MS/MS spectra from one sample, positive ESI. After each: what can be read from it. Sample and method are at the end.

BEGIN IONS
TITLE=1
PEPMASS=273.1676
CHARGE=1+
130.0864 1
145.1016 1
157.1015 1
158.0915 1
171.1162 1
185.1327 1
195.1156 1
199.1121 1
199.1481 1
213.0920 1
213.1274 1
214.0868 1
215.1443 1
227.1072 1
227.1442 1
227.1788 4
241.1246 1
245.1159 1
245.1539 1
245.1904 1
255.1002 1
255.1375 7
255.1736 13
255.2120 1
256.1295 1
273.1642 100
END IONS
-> Fragments with one fitting formula: 171.1162 C13H15+, 158.0915 C6H12N3O2+. No confident formula. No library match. tR 0.8 min.

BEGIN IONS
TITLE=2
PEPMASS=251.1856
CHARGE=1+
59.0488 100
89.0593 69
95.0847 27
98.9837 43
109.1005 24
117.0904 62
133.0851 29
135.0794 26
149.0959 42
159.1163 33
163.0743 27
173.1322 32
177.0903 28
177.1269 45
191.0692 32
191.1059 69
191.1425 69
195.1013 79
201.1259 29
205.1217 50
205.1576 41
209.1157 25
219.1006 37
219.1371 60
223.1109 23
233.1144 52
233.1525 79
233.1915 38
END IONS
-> Ion formula probably C12H27O5+. tR 0.8 min.

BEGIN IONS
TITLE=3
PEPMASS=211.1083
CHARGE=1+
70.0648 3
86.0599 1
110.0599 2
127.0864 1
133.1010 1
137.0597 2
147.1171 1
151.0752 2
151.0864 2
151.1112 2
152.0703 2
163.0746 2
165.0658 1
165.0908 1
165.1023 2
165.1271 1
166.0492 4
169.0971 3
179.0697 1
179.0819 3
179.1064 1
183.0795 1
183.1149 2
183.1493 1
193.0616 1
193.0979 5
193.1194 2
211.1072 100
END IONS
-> The ion is C10H15N2O3+. This scan alone may not settle the call. tR 1.3 min.
Fragment ions: 70.0648 C4H8N+; 86.0599 C4H8NO+; 110.0599 C6H8NO+; 127.0864 C6H11N2O+ loss of C4H4O2; 137.0597 C8H9O2+ loss of C2H6N2O; 151.0752 C9H11O2+ loss of CH4N2O; 151.0864 C8H11N2O+ loss of C2H4O2; 152.0703 C8H10NO2+ loss of C2H5NO; 165.0658 C8H9N2O2+ loss of C2H6O; 165.1023 C9H13N2O+ loss of CH2O2; 166.0492 C8H8NO3+ loss of C2H7N; 169.0971 C8H13N2O2+ loss of C2H2O; 211.1072 precursor

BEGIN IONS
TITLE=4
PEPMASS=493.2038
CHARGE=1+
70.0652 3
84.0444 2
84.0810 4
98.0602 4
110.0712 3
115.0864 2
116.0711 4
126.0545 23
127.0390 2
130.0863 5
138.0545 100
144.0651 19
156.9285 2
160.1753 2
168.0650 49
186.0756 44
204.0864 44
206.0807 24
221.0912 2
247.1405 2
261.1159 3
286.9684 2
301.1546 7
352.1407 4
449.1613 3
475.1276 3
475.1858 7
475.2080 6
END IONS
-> Ion C20H33N2O12+, likely [M+H]+ of C20H32N2O12; structure open. tR 2.3 min.
Fragment ions: 84.0810 C5H10N+; 98.0602 C5H8NO+; 116.0711 C5H10NO2+; 126.0545 C6H8NO2+; 130.0863 C6H12NO2+; 138.0545 C7H8NO2+; 144.0651 C6H10NO3+; 168.0650 C8H10NO3+; 186.0756 C8H12NO4+; 204.0864 C8H14NO5+; 206.0807 C11H12NO3+

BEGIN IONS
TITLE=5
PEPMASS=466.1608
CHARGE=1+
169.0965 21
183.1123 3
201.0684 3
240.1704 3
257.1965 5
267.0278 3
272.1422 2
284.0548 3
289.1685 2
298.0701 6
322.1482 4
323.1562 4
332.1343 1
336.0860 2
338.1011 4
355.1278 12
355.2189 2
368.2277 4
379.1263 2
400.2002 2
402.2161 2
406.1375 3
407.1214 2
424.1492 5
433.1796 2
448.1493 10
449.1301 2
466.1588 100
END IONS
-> Neutral losses: C2H2O to 424.1492, C2H4O2 to 406.1375. Fragments with one fitting formula: 169.0965 C8H13N2O2+. No confident formula. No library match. tR 2.6 min.

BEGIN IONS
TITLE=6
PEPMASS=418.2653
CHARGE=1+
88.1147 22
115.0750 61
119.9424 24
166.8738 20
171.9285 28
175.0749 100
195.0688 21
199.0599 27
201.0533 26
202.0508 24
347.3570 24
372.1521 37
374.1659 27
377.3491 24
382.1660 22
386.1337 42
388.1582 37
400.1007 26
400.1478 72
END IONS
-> The ion is C17H40NO10+. This scan alone may not settle the call. tR 3.0 min.

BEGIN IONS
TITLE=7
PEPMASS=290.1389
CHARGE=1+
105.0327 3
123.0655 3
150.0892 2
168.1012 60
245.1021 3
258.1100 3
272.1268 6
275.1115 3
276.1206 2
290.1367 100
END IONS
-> Likely Benzoylecgonine, CN1C2CCC1C(C(=O)O)C(OC(=O)c1ccccc1)C2 (C16H19NO4, [M+H]+). tR 3.5 min.
Fragment ions: 105.0327 C7H5O+ benzoyl; 123.0655 C4H11O4+; 168.1012 C9H14NO2+; 272.1268 C16H18NO3+ loss of H2O; 290.1367 precursor
Ranked candidates for C16H19NO4 [M+H]+: Benzoylecgonine, CN1C2CCC1C(C(=O)O)C(OC(=O)c1ccccc1)C2, p=0.87; something else, p=0.13

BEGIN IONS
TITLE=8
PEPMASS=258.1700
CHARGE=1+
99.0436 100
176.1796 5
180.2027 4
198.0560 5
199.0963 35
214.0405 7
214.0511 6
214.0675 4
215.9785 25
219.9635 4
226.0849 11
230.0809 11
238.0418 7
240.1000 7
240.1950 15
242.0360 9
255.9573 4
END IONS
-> Ion formula probably C13H24NO4+. tR 3.5 min.
Fragment ions: 99.0436 C5H7O2+; 199.0963 C10H15O4+ loss of C3H9N

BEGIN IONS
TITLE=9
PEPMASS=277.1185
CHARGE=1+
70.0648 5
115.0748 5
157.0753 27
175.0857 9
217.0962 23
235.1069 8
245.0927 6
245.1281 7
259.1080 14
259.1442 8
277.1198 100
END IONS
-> Ion C14H17N2O4+, likely [M+H]+ of C14H16N2O4; structure open. tR 3.9 min.
Fragment ions: 70.0648 C4H8N+; 115.0748 C6H11O2+; 157.0753 C10H9N2+; 175.0857 C10H11N2O+; 217.0962 C12H13N2O2+ loss of C2H4O2; 235.1069 C12H15N2O3+ loss of C2H2O; 277.1198 precursor
Ranked candidates for C14H16N2O4 [M+H]+: COC(=O)C1CC2(O)c3ccccc3NC2N1C(C)=O, p=0.13; COC(=O)C(Cc1c(O)[nH]c2ccccc12)NC(C)=O, p=0.05; methyl 2-acetamido-3-(1-hydroxyindol-3-yl)propanoate, COC(=O)C(Cc1cn(O)c2ccccc12)NC(C)=O, p=0.04; something else, p=0.78

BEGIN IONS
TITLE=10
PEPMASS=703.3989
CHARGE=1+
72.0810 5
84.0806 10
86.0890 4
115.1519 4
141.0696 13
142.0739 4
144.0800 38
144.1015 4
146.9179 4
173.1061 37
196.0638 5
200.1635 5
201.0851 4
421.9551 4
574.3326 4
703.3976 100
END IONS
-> Fragments with one fitting formula: 144.1015 C7H14NO2+, 144.0800 C10H10N+, 141.0696 C11H9+, 84.0806 C5H10N+. No confident formula. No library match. tR 4.4 min.

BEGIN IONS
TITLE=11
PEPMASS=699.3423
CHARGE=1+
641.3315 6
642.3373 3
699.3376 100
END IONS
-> Tentatively COC(=O)COCCOCCOCCOCCOCCOCCOCCOCCOCCOCCOCCOCCOCC(=O)O (C29H56O17, [M+Na]+). Another ion of the same compound would help confirm this. tR 4.9 min.
Fragment ions: 641.3315 C27H54NaO15+ loss of C2H2O2; 699.3376 precursor

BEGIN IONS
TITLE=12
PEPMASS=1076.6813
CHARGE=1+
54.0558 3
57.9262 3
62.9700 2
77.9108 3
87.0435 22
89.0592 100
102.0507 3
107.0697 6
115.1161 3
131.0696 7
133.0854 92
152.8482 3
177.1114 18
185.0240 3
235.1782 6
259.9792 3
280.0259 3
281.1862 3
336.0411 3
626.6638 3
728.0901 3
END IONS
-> Ion formula probably C48H102NO24+. tR 5.2 min.
Fragment ions: 87.0435 C4H7O2+; 89.0592 C4H9O2+; 107.0697 C4H11O3+; 131.0696 C6H11O3+; 133.0854 C6H13O3+; 177.1114 C8H17O4+
Ranked candidates for C48H98O24 [M+NH4]+: OCCOCCOCCOCCOCCOCCOCCOCCOCCOCCOCCOCCCCOCCOCCOCCOCCOCCOCCOCCOCCOCCOCCOCCO, p=0.15; CCC(COCCOCCOCCOCCOCCOCCOCCO)(COCCOCCOCCOCCOCCOCCOCCO)COCCOCCOCCOCCOCCOCCOCCO (in silico), p=0.06; something else, p=0.79

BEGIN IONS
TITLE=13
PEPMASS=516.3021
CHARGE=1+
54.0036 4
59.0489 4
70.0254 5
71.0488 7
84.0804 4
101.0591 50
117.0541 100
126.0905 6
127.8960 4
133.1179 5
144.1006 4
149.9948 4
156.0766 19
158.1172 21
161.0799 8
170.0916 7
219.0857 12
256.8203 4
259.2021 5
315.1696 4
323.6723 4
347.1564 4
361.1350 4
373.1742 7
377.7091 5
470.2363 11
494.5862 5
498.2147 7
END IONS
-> The ion is C22H46NO12+. This scan alone may not settle the call. tR 5.7 min.
Fragment ions: 71.0488 C4H7O+; 101.0591 C5H9O2+; 117.0541 C5H9O3+; 158.1172 C8H16NO2+; 161.0799 C7H13O4+; 219.0857 C9H15O6+

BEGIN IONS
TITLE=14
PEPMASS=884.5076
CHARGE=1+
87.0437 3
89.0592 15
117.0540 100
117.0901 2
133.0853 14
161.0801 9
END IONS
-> Fragments with one fitting formula: 161.0801 C7H13O4+, 133.0853 C6H13O3+, 117.0540 C5H9O3+, 89.0592 C4H9O2+. No confident formula. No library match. tR 5.9 min.

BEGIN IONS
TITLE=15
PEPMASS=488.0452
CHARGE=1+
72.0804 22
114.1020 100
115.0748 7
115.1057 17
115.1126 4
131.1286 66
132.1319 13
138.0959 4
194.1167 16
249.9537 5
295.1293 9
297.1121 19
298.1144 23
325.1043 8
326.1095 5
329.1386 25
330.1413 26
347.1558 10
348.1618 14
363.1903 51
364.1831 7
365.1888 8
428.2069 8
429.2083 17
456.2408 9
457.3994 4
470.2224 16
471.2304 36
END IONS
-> Fragments with one fitting formula: 131.1286 C5H15N4+, 115.0748 C6H11O2+, 114.1020 C5H12N3+, 72.0804 C4H10N+. No confident formula. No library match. tR 6.0 min.

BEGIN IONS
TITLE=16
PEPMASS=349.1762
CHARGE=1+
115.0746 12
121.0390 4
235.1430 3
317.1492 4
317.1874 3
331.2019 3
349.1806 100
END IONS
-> Neutral losses: CH4O to 317.1492. Candidate ion formulas, none certain: C18H25N2O5+ (score 0.71, explains 72%). Top candidate: [M+H]+ of C18H24N2O5. Under C18H25N2O5+: fragments: 317.1492 C17H21N2O4+, 235.1430 C13H19N2O2+, 121.0390 C6H5N2O+, 115.0746 C6H11O2+. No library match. tR 6.2 min.

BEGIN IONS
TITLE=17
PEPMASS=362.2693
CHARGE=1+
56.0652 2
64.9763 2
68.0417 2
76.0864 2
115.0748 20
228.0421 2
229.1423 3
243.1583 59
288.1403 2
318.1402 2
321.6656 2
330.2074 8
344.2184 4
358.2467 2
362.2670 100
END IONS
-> Ion formula probably C22H36NO3+. This scan alone may not settle the call. tR 6.7 min.

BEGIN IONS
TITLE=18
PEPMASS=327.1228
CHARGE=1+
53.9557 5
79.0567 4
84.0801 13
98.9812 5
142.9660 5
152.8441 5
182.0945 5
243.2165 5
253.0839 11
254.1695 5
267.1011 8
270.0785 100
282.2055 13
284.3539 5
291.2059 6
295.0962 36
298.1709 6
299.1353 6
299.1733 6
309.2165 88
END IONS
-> Neutral losses: CH4O to 295.0962. Fragments with one fitting formula: 84.0801 C5H10N+. No confident formula. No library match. tR 6.9 min.

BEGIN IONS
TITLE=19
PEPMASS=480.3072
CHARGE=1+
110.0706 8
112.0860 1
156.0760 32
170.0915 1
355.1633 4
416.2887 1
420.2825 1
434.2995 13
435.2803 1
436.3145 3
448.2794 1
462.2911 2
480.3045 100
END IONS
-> Ion C25H42N3O6+, likely [M+H]+ of C25H41N3O6; structure open. tR 7.1 min.
Fragment ions: 110.0706 C5H8N3+; 112.0860 C5H10N3+; 156.0760 C6H10N3O2+; 434.2995 C24H40N3O4+ loss of CH2O2; 436.3145 C24H42N3O4+ loss of CO2; 480.3045 precursor

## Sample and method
Source given for the study: environmental samples
Instrument: LTQ Orbitrap Elite
Preparation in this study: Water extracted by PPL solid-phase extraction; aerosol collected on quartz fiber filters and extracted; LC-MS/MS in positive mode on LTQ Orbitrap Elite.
Material: seawater or river water
Extract: PPL solid-phase extraction
Setting: river water (Tijuana River)
Latitude and longitude as deposited: 32.55 N, 117.08 W
Method: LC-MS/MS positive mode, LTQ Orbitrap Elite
Site: Tijuana River
Title: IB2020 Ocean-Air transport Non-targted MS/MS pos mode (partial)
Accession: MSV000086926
